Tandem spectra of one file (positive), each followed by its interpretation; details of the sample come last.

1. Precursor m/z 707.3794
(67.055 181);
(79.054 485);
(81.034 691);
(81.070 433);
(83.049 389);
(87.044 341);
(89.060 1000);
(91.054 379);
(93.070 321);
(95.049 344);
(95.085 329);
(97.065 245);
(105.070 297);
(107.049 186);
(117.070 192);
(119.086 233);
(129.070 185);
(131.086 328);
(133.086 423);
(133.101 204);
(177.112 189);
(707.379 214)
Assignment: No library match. Candidate ion formulas, none certain: C41H55O10+ (100% of fragment height); C29H59N2O17+ (100% of fragment height). Small ions: 131.086 C10H11+, 129.070 C10H9+, 119.086 C9H11+, 117.070 C9H9+, 107.049 C7H7O+, 105.070 C8H9+, 97.065 C6H9O+, 95.085 C7H11+, 95.049 C6H7O+, 93.070 C7H9+, 91.054 C7H7+, 89.060 C4H9O2+, 87.044 C4H7O2+, 83.049 C5H7O+, 81.070 C6H9+, 81.034 C5H5O+, 79.054 C6H7+, 67.055 C5H7+. Commonly read as 91.054 (benzyl or tropylium), 89.060 (polyethylene glycol unit), though other structures fit. Retention 6.1 min.

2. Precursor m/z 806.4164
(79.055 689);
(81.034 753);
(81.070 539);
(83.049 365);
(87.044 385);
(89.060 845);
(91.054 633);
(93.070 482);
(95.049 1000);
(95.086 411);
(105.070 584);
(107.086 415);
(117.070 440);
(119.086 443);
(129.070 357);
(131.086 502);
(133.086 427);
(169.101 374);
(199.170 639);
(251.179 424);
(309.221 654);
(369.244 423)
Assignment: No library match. Formula: undetermined. Small ions: 169.101 C13H13+, 131.086 C10H11+, 129.070 C10H9+, 119.086 C9H11+, 117.070 C9H9+, 107.086 C8H11+, 105.070 C8H9+, 95.086 C7H11+, 95.049 C6H7O+, 93.070 C7H9+, 91.054 C7H7+, 89.060 C4H9O2+, 87.044 C4H7O2+, 83.049 C5H7O+, 81.070 C6H9+, 81.034 C5H5O+, 79.055 C6H7+. Commonly read as 91.054 (benzyl or tropylium), 89.060 (polyethylene glycol unit), though other structures fit. Retention 6.1 min.

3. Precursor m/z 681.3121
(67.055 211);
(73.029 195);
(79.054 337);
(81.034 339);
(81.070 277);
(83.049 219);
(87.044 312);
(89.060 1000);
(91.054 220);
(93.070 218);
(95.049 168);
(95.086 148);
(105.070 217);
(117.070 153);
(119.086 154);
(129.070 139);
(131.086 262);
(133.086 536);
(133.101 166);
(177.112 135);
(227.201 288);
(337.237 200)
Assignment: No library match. Candidate ion formulas, none certain: C34H49O14+ (100% of fragment height). Small ions: 131.086 C10H11+, 129.070 C10H9+, 119.086 C9H11+, 117.070 C9H9+, 105.070 C8H9+, 95.086 C7H11+, 95.049 C6H7O+, 93.070 C7H9+, 91.054 C7H7+, 89.060 C4H9O2+, 87.044 C4H7O2+, 83.049 C5H7O+, 81.070 C6H9+, 81.034 C5H5O+, 79.054 C6H7+, 73.029 C3H5O2+, 67.055 C5H7+. Commonly read as 91.054 (benzyl or tropylium), 89.060 (polyethylene glycol unit), though other structures fit. Retention 6.1 min.

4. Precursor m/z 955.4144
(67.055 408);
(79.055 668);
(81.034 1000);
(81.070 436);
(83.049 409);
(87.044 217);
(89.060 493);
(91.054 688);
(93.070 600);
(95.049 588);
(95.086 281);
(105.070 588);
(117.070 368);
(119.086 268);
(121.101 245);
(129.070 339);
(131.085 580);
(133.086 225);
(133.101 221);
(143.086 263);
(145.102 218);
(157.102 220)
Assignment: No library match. Formula: undetermined. Small ions: 157.102 C12H13+, 145.102 C11H13+, 143.086 C11H11+, 131.085 C10H11+, 129.070 C10H9+, 121.101 C9H13+, 119.086 C9H11+, 117.070 C9H9+, 105.070 C8H9+, 95.086 C7H11+, 95.049 C6H7O+, 93.070 C7H9+, 91.054 C7H7+, 89.060 C4H9O2+, 87.044 C4H7O2+, 83.049 C5H7O+, 81.070 C6H9+, 81.034 C5H5O+, 79.055 C6H7+, 67.055 C5H7+. Commonly read as 91.054 (benzyl or tropylium), 89.060 (polyethylene glycol unit), though other structures fit. Retention 6.1 min.

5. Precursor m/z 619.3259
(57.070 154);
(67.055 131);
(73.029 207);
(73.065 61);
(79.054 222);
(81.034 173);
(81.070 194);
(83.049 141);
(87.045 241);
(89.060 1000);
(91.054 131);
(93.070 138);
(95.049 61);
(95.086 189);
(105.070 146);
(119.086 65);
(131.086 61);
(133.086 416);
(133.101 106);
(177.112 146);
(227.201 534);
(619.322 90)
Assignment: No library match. Candidate ion formulas, none certain: C37H47O8+ (100% of fragment height). Top candidate: [M+H]+ of C37H46O8. Assuming C37H47O8+: main product ions: 227.201 C14H27O2+, 131.086 C10H11+, 119.086 C9H11+, 105.070 C8H9+, 95.086 C7H11+, 95.049 C6H7O+, 93.070 C7H9+, 91.054 C7H7+, 87.045 C4H7O2+, 83.049 C5H7O+, 81.070 C6H9+, 81.034 C5H5O+, 79.054 C6H7+, 73.065 C4H9O+, 73.029 C3H5O2+, 67.055 C5H7+, 57.070 C4H9+. Retention 6.1 min.

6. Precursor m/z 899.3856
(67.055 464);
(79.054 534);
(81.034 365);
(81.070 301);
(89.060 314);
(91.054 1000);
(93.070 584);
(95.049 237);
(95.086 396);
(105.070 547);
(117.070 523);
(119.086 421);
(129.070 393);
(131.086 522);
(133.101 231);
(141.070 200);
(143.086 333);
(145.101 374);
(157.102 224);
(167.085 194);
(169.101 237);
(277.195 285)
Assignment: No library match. Formula: undetermined. Small ions: 169.101 C13H13+, 157.102 C12H13+, 145.101 C11H13+, 143.086 C11H11+, 141.070 C11H9+, 131.086 C10H11+, 129.070 C10H9+, 119.086 C9H11+, 117.070 C9H9+, 105.070 C8H9+, 95.086 C7H11+, 95.049 C6H7O+, 93.070 C7H9+, 91.054 C7H7+, 89.060 C4H9O2+, 81.070 C6H9+, 81.034 C5H5O+, 79.054 C6H7+, 67.055 C5H7+. Commonly read as 91.054 (benzyl or tropylium), 89.060 (polyethylene glycol unit), though other structures fit. Retention 6.1 min.

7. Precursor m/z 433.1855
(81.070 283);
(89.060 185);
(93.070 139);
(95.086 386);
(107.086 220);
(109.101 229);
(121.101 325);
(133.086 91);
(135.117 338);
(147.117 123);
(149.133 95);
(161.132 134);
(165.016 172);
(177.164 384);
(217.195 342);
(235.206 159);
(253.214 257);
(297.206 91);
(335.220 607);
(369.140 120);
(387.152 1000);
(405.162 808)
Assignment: Tentative composition C23H29O8+. The call may need more than this one scan. Retention 6.1 min.

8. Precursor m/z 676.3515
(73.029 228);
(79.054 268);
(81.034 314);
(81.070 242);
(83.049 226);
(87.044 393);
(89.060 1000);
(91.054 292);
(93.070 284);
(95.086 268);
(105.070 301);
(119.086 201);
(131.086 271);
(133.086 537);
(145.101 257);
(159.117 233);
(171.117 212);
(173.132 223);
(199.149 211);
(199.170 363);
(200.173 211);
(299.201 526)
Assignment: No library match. Candidate ion formulas, none certain: C32H54NO14+ (96% of fragment height). Small ions: 171.117 C13H15+, 159.117 C12H15+, 145.101 C11H13+, 131.086 C10H11+, 119.086 C9H11+, 105.070 C8H9+, 95.086 C7H11+, 93.070 C7H9+, 91.054 C7H7+, 89.060 C4H9O2+, 87.044 C4H7O2+, 83.049 C5H7O+, 81.070 C6H9+, 81.034 C5H5O+, 79.054 C6H7+, 73.029 C3H5O2+. Commonly read as 91.054 (benzyl or tropylium), 89.060 (polyethylene glycol unit), though other structures fit. Retention 6.1 min.

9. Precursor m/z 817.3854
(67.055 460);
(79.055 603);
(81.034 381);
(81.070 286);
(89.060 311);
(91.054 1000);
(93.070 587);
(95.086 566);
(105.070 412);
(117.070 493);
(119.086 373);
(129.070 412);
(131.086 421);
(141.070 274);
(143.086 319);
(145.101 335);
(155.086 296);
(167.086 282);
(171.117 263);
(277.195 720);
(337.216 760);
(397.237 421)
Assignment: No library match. Formula: undetermined. Small ions: 171.117 C13H15+, 155.086 C12H11+, 145.101 C11H13+, 143.086 C11H11+, 141.070 C11H9+, 131.086 C10H11+, 129.070 C10H9+, 119.086 C9H11+, 117.070 C9H9+, 105.070 C8H9+, 95.086 C7H11+, 93.070 C7H9+, 91.054 C7H7+, 89.060 C4H9O2+, 81.070 C6H9+, 81.034 C5H5O+, 79.055 C6H7+, 67.055 C5H7+. Commonly read as 91.054 (benzyl or tropylium), 89.060 (polyethylene glycol unit), though other structures fit. Retention 6.1 min.

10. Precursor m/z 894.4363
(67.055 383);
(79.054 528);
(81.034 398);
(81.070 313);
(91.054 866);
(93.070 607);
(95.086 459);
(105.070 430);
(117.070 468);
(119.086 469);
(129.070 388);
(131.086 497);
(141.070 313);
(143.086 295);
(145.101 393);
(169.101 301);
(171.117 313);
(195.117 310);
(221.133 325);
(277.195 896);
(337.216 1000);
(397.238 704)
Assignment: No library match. Formula: undetermined. Small ions: 171.117 C13H15+, 169.101 C13H13+, 145.101 C11H13+, 143.086 C11H11+, 141.070 C11H9+, 131.086 C10H11+, 129.070 C10H9+, 119.086 C9H11+, 117.070 C9H9+, 105.070 C8H9+, 95.086 C7H11+, 93.070 C7H9+, 91.054 C7H7+, 81.070 C6H9+, 81.034 C5H5O+, 79.054 C6H7+, 67.055 C5H7+. Commonly read as 91.054 (benzyl or tropylium), though other structures fit. Retention 6.1 min.

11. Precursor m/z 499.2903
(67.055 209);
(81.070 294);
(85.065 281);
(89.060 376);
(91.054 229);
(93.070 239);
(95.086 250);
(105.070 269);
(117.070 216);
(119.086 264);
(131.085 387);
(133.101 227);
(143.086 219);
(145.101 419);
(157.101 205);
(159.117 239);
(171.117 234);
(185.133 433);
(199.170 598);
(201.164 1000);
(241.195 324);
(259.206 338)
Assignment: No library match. Candidate ion formulas, none certain: C26H43O9+ (100% of fragment height). Assuming C26H43O9+: main product ions: 259.206 C18H27O+, 241.195 C18H25+, 201.164 C15H21+, 199.170 C12H23O2+, 185.133 C14H17+, 171.117 C13H15+, 159.117 C12H15+, 157.101 C12H13+, 145.101 C11H13+, 143.086 C11H11+, 131.085 C10H11+, 119.086 C9H11+, 117.070 C9H9+, 105.070 C8H9+, 95.086 C7H11+, 93.070 C7H9+, 91.054 C7H7+, 89.060 C4H9O2+, 85.065 C5H9O+, 81.070 C6H9+, 67.055 C5H7+. Retention 6.2 min.

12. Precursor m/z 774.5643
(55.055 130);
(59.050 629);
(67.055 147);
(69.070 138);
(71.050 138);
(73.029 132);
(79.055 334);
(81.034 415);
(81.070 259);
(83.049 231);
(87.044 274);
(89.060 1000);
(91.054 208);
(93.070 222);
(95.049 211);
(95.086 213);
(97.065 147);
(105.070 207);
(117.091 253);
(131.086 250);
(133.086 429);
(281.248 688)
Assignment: Ion C39H81O14+, likely [M+H]+ of C39H80O14; structure open. The selected precursor is its M+1 isotope peak. Retention 6.2 min.

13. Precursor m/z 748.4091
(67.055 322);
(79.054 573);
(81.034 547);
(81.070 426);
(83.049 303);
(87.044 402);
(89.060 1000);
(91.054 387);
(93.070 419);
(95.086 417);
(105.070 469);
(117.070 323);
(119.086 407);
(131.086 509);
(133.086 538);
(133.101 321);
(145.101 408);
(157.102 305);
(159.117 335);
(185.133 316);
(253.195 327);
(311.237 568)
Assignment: Ion C36H62NO15+, likely [M+NH4]+ of C36H58O15; structure open. Retention 6.2 min.
Peaks:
67.055 C5H7+
79.054 C6H7+
81.034 C5H5O+
81.070 C6H9+
83.049 C5H7O+
87.044 C4H7O2+
89.060 C4H9O2+
91.054 C7H7+
93.070 C7H9+
95.086 C7H11+
105.070 C8H9+
117.070 C9H9+
119.086 C9H11+
131.086 C10H11+
145.101 C11H13+
157.102 C12H13+
159.117 C12H15+
185.133 C14H17+
253.195 C19H25+
311.237 C22H31O+

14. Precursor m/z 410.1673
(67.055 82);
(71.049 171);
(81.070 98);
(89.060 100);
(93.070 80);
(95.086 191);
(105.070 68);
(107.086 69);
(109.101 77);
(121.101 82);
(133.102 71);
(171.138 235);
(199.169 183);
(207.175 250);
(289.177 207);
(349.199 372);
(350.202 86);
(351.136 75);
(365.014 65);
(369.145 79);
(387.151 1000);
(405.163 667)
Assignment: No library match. Formula: undetermined. Small ions: 171.138 C10H19O2+, 121.101 C9H13+, 109.101 C8H13+, 107.086 C8H11+, 105.070 C8H9+, 95.086 C7H11+, 93.070 C7H9+, 89.060 C4H9O2+, 81.070 C6H9+, 71.049 C4H7O+, 67.055 C5H7+. Retention 6.2 min.

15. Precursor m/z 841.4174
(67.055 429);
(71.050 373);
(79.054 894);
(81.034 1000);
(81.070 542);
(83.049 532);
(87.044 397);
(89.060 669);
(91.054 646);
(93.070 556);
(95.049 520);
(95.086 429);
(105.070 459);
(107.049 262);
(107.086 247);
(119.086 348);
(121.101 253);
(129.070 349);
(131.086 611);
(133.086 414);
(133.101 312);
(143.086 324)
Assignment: Tentative composition C42H65O17+. The call may need more than this one scan. Retention 6.2 min.
Peaks:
67.055 C5H7+
71.050 C4H7O+
79.054 C6H7+
81.034 C5H5O+
81.070 C6H9+
83.049 C5H7O+
87.044 C4H7O2+
89.060 C4H9O2+
91.054 C7H7+
93.070 C7H9+
95.049 C6H7O+
95.086 C7H11+
105.070 C8H9+
107.049 C7H7O+
107.086 C8H11+
119.086 C9H11+
121.101 C9H13+
129.070 C10H9+
131.086 C10H11+
143.086 C11H11+

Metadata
Organism or sample type: Homo sapiens
MS platform: Q Exactive
Preparation in this study: Swabs extracted with 100% water, 50% or 90% ethanol, or 50% or 90% methanol; C18 reversed-phase UHPLC, Q Exactive, positive mode LC-MS/MS.
Swab type: S1
Material: feces
Method: C18 RP-UHPLC Q Exactive positive
Extract: 50% ethanol
Project: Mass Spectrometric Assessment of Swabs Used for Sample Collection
Tags: Swab, metabolomics, GNPS, feces
